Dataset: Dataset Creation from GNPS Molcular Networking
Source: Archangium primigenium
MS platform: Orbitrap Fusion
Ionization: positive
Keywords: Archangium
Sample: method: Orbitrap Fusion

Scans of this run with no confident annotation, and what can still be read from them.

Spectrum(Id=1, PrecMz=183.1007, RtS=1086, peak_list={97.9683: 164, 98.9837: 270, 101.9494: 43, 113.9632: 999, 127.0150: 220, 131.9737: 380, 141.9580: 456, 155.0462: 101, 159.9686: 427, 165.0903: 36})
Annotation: Tentative composition C10H15O3+. The call may need more than this one scan. Much of the strong signal is not assigned to this ion.

Spectrum(Id=2, PrecMz=337.2206, Charge="1+", RtS=1088, peak_list={57.0697: (157, "C4H9+"), 59.0489: (374, "C3H7O+"), 71.0853: (106, "C5H11+"), 85.1009: (99, "C6H13+"), 87.0437: (999, "C4H7O2+"), 89.0593: (526, "C4H9O2+"), 101.0593: (169, "C5H9O2+"), 117.0905: (51, "C6H13O2+"), 133.0854: (145, "C6H13O3+"), 151.0960: (295, "C6H15O4+ loss of C10H18O3")})
Annotation: Likely formula C16H32O7 ([M+H]+, ion C16H33O7+).

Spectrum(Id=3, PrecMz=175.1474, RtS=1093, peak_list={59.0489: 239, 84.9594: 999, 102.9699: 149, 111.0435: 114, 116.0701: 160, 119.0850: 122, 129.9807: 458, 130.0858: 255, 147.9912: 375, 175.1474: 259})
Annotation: Tentative composition C13H19+. The call may need more than this one scan. Much of the strong signal is not assigned to this ion.

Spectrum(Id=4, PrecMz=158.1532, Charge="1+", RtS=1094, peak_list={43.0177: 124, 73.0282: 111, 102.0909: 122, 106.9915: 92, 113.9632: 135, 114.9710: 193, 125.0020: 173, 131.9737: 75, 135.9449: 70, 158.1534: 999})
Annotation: Likely formula C9H19NO ([M+H]+, ion C9H20NO+).

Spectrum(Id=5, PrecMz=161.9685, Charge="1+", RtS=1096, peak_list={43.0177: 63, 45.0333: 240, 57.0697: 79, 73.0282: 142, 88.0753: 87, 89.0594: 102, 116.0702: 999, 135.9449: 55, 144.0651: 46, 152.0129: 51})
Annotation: No annotation.

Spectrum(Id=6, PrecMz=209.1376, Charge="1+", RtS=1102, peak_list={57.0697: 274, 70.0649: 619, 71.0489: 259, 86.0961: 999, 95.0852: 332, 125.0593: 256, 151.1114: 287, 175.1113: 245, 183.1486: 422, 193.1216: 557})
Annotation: Fragments with one fitting formula: 86.0961 C5H12N+, 70.0649 C4H8N+, 57.0697 C4H9+.

Spectrum(Id=7, PrecMz=292.2108, Charge="1+", RtS=1103, peak_list={57.0697: (88, "C4H9+"), 59.0489: (313, "C3H7O+"), 73.0282: (533, "C3H5O2+"), 87.0438: (275, "C4H7O2+"), 89.0594: (278, "C4H9O2+"), 101.0593: (999, "C5H9O2+ loss of C9H21NO3"), 102.0627: 118, 107.0699: (94, "C4H11O3+ loss of C10H19NO2"), 115.0749: (245, "C6H11O2+ loss of C8H19NO3"), 171.1373: (89, "C10H19O2+ loss of C4H11NO3")})
Annotation: Tentative composition C14H30NO5+.

Spectrum(Id=8, PrecMz=231.1582, Charge="1+", RtS=1108, peak_list={59.0489: (633, "C3H7O+ loss of C9H16O3"), 73.0281: (435, "C3H5O2+ loss of C9H18O2"), 145.1007: (734, "C11H13+ loss of CH10O4"), 159.0803: 479, 173.0956: 425, 173.1319: 460, 175.1110: 438, 210.9499: 460, 215.1424: 999, 217.1062: 911})
Annotation: Tentative composition C12H23O4+.
